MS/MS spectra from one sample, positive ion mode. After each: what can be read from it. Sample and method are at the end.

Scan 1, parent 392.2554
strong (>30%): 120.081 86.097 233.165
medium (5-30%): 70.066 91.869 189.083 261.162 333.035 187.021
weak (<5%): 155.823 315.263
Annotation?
Tentatively Phe-Leu-Ile, CCC(C)C(NC(=O)C(CC(C)C)NC(=O)C(N)Cc1ccccc1)C(=O)O or a related isomer (C21H33N3O4, [M+H]+). Class: Polypeptides. (p = 0.52). Observed at 3.8 min.

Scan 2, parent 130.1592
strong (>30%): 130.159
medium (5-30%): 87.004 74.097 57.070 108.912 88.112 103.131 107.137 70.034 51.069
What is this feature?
Mass differences fit C3H6 to 88.112, C4H8 to 74.097. Main product ions: 88.112 C5H14N+, 74.097 C4H12N+, 57.070 C4H9+. Ion formula C8H20N+; adduct and structure open. Observed at 9.3 min.

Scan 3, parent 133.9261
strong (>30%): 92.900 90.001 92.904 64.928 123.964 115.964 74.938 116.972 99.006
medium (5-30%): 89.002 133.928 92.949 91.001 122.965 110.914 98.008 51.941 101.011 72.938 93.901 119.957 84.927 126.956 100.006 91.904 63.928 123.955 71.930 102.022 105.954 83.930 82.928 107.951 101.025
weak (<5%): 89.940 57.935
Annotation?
Likely inorganic or metal-containing ion. (p = 0.80). Observed at 12.0 min.

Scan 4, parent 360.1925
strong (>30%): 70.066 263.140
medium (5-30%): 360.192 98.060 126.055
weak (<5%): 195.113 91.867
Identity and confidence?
Fragment formulas: 263.140 C14H19N2O3+, 98.060 C5H8NO+, 70.066 C4H8N+. Tentatively Pro-Pro-Phe, O=C(O)C(Cc1ccccc1)NC(=O)C1CCCN1C(=O)C1CCCN1 or a related isomer (C19H25N3O4, [M+H]+). Class: Polypeptides. (p = 0.52). Observed at 4.1 min.
Chance of each structure for C19H25N3O4 [M+H]+: Pro-Pro-Phe, O=C(O)C(Cc1ccccc1)NC(=O)C1CCCN1C(=O)C1CCCN1 (0.41); not listed (0.59)

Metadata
Organism: Pseudomonas psychrophila
MS platform: Q Exactive
Preparation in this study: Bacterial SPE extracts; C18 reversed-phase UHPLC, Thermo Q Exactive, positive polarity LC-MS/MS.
Method: C18 RP, positive, Q Exactive
Data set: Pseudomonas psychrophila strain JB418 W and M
